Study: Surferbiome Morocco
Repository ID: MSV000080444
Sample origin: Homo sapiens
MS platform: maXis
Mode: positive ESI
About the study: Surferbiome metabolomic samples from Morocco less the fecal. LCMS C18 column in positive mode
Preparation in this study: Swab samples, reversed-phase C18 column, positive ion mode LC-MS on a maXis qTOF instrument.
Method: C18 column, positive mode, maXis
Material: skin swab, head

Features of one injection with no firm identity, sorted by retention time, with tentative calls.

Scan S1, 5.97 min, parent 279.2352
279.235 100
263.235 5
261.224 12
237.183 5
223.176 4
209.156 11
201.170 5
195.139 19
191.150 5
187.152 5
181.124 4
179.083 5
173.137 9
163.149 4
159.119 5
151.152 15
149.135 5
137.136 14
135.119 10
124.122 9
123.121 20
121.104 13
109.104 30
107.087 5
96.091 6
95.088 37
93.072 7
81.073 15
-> Likely the lipid FA 18:3 (C18H30O2, [M+H]+). Estimated probability 0.79.
Fragment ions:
- 279.235 C18H31O2+ (precursor)
- 261.224 C18H29O+ loss of H2O
- 209.156 C13H21O2+ loss of C5H10
- 195.139 C12H19O2+ loss of C6H12
- 181.124 C11H17O2+ loss of C7H14
- 163.149 C12H19+
- 149.135 C11H17+
- 135.119 C10H15+
- 121.104 C9H13+
- 109.104 C8H13+
- 107.087 C8H11+
- 95.088 C7H11+
- 93.072 C7H9+

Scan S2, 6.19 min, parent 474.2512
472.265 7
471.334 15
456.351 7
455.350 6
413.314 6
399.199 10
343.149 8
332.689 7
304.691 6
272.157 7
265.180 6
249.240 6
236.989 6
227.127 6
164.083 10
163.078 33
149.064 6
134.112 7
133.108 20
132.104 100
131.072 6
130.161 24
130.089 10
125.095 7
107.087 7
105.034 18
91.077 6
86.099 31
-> By mass alone: 130.161 C8H20N+, 107.087 C8H11+, 91.077 C4H11O2+, 86.099 C5H12N+.

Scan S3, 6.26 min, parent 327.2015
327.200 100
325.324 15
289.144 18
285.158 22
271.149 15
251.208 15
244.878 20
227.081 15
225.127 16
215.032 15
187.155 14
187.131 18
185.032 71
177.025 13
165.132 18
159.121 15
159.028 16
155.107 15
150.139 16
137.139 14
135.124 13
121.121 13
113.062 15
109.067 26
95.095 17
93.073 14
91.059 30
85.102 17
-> By mass alone: 113.062 C6H9O2+, 85.102 C6H13+.

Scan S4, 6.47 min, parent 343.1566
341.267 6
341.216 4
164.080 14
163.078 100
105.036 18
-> Tentatively Di(propylene glycol) dibenzoate, CC(COCC(C)OC(=O)c1ccccc1)OC(=O)c1ccccc1 (C20H22O5, [M+H]+). This scan alone may not settle the call. Estimated probability 0.50.
Fragment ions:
- 163.078 C10H11O2+
Chance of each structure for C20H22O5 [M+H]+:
- Di(propylene glycol) dibenzoate, CC(COCC(C)OC(=O)c1ccccc1)OC(=O)c1ccccc1 50%
- 3-(3-benzoyloxypropoxy)propyl benzoate, O=C(OCCCOCCCOC(=O)c1ccccc1)c1ccccc1 6%
- 2-(2-benzoyloxypropoxy)propyl benzoate, CC(COC(=O)c1ccccc1)OCC(C)OC(=O)c1ccccc1 6%
- none of these 38%

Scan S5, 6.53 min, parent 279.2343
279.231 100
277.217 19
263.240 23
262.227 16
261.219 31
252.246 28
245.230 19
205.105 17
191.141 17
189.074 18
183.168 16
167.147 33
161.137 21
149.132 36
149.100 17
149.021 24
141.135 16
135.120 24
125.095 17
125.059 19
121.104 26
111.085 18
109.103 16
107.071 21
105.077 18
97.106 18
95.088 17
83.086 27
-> Tentative composition C18H31O2+. Much of the strong signal is not assigned to this ion.

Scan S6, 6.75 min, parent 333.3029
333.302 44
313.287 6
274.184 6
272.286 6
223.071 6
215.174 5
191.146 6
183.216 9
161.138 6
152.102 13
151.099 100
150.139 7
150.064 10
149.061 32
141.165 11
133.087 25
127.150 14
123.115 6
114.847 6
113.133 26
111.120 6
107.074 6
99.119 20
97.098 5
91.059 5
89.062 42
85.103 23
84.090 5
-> [M+H]+ of C19H40O4; a weak lead is 2-[2-(2-tridecoxyethoxy)ethoxy]ethanol, CCCCCCCCCCCCCOCCOCCOCCO or something close to it. Class: Organooxygen compounds. Estimated probability 0.51.
Fragment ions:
- 333.302 C19H41O4+ (precursor)
- 151.099 C6H15O4+
- 141.165 C10H21+
- 127.150 C9H19+
- 113.133 C8H17+
- 99.119 C7H15+
- 85.103 C6H13+
Chance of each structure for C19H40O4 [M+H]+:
- 2-[2-(2-tridecoxyethoxy)ethoxy]ethanol, CCCCCCCCCCCCCOCCOCCOCCO 41%
- none of these 59%

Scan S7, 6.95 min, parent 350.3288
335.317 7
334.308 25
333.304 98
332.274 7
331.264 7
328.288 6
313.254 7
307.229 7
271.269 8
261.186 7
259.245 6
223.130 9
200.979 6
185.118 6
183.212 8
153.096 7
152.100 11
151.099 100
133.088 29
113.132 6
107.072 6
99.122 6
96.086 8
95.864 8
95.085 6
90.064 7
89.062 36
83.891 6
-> [M+NH4]+ of C19H40O4; a weak lead is 2-[2-(2-tridecoxyethoxy)ethoxy]ethanol, CCCCCCCCCCCCCOCCOCCOCCO or something close to it. This scan alone may not settle the call. Estimated probability 0.62.
Fragment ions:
- 333.304 C19H41O4+ loss of NH3
- 183.212 C13H27+
- 151.099 C6H15O4+
- 113.132 C8H17+
- 107.072 C4H11O3+
- 95.085 C7H11+
Chance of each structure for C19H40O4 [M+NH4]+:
- 2-[2-(2-tridecoxyethoxy)ethoxy]ethanol, CCCCCCCCCCCCCOCCOCCOCCO 62%
- none of these 38%

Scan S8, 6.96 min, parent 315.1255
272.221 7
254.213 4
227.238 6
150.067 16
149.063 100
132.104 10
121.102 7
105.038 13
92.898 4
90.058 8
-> Ion C18H19O5+, likely [M+H]+ of C18H18O5; structure open. Much of the strong signal is not assigned to this ion.
